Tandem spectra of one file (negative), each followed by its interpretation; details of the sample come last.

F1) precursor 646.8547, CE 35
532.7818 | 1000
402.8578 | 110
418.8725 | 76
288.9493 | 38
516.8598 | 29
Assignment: Likely inorganic or metal-containing ion. A better scan would help confirm this. Estimated probability 0.78. Elutes at 604 s.

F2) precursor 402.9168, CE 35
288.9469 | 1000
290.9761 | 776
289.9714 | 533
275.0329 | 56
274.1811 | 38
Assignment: Likely inorganic or metal-containing ion. Estimated probability 0.65. Elutes at 605 s.

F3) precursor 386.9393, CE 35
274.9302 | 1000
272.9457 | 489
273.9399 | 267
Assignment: Likely inorganic or metal-containing ion. Estimated probability 0.65. Elutes at 605 s.

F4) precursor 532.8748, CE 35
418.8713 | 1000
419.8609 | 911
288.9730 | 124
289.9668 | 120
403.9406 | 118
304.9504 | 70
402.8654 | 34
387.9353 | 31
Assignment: Likely inorganic or metal-containing ion. Estimated probability 0.65. Elutes at 607 s.

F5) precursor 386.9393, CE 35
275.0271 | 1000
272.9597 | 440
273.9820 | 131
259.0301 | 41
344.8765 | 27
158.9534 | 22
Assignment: Likely inorganic or metal-containing ion. Estimated probability 0.65. Elutes at 608 s.

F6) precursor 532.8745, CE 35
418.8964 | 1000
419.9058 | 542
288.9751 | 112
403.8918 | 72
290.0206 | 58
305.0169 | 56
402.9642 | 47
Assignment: Likely inorganic or metal-containing ion. Estimated probability 0.65. Elutes at 609 s.

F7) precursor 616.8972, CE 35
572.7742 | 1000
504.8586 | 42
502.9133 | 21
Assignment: Likely inorganic or metal-containing ion. Estimated probability 0.65. The spectrum may be mixed. Elutes at 610 s.

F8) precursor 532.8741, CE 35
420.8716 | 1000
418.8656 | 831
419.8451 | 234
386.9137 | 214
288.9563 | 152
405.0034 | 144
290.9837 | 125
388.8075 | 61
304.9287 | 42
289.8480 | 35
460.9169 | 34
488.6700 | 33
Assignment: Likely inorganic or metal-containing ion. Estimated probability 0.65. Elutes at 612 s.

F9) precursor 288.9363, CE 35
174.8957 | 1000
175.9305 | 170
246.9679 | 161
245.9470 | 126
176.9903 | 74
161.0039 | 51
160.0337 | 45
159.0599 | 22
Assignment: Likely inorganic or metal-containing ion. Estimated probability 0.65. Elutes at 613 s.

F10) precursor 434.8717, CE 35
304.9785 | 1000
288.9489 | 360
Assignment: Likely inorganic or metal-containing ion. Estimated probability 0.65. Elutes at 613 s.

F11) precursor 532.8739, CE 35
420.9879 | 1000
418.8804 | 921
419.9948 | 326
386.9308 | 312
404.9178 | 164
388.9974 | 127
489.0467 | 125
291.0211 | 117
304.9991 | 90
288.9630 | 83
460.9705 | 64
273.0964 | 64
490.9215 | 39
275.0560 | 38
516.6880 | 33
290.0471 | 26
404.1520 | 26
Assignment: Likely inorganic or metal-containing ion. A better scan would help confirm this. Estimated probability 0.78. Elutes at 615 s.

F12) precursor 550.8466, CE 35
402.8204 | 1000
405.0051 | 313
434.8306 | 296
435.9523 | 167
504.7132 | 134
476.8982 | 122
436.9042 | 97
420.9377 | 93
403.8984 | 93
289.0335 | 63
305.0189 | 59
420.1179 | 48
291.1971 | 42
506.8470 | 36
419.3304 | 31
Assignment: Likely inorganic or metal-containing ion. Estimated probability 0.65. Elutes at 615 s.

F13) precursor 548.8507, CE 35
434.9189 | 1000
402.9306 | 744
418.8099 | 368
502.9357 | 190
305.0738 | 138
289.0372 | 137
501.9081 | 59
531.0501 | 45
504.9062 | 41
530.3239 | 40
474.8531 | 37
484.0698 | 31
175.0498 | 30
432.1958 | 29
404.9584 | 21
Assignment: Likely inorganic or metal-containing ion. Estimated probability 0.65. Elutes at 618 s.

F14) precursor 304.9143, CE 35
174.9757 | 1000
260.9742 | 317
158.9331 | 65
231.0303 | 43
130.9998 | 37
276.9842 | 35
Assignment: Likely inorganic or metal-containing ion. Estimated probability 0.65. Elutes at 622 s.

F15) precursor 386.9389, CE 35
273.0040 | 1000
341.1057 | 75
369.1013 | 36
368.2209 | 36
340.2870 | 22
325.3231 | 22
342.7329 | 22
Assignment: No annotation. Elutes at 622 s.

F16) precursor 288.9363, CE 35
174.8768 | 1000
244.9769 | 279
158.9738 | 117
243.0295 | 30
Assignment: Likely inorganic or metal-containing ion. Estimated probability 0.65. Elutes at 624 s.

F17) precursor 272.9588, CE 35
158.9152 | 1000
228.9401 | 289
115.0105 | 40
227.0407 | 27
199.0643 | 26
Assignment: Likely inorganic or metal-containing ion. Estimated probability 0.65. Elutes at 624 s.

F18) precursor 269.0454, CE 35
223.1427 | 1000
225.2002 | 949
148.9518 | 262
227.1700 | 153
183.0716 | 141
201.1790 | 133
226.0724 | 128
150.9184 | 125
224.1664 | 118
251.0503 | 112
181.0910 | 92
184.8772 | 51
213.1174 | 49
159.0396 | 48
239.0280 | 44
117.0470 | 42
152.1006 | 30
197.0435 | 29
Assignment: Ion formula probably C15H9O5-. A better scan would help confirm this. Some main peaks are unassigned, so the spectrum may be mixed. Elutes at 625 s.

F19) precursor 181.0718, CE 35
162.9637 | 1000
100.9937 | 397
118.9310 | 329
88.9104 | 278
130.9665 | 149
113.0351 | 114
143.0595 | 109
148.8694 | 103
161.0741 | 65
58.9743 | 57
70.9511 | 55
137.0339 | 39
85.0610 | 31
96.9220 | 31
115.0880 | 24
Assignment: Ion formula probably C6H13O6-. A better scan would help confirm this. Some main peaks are unassigned, so the spectrum may be mixed. Elutes at 628 s.

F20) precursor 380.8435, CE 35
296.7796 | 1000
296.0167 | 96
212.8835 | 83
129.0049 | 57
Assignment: Likely inorganic or metal-containing ion. Estimated probability 0.65. Elutes at 634 s.

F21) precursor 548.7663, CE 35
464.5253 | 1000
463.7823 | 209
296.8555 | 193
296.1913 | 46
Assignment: Likely inorganic or metal-containing ion. Estimated probability 0.65. Elutes at 635 s.

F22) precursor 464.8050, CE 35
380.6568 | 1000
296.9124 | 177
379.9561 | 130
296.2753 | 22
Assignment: Likely inorganic or metal-containing ion. Estimated probability 0.65. Elutes at 638 s.

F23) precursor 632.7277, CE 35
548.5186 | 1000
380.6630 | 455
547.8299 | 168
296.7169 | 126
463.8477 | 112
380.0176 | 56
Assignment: Likely inorganic or metal-containing ion. Estimated probability 0.65. Elutes at 638 s.

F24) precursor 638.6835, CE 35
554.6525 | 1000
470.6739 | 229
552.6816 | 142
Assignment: Likely inorganic or metal-containing ion. Estimated probability 0.65. Elutes at 655 s.

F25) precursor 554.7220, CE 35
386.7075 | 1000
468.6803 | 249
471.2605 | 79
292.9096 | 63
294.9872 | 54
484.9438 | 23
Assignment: Likely inorganic or metal-containing ion. Estimated probability 0.65. Elutes at 656 s.

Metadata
Listed for the study as a whole: Petroselinum crispum, blank sample
Acquired on: LTQ-FT (Thermo Fisher Scientific)
Sample metadata: tissue: shoot; cultivar: Paramount; treatment: greenhouse grown; organism: Petroselinum crispum
Study: LC-MS analysis of parsley
Accession: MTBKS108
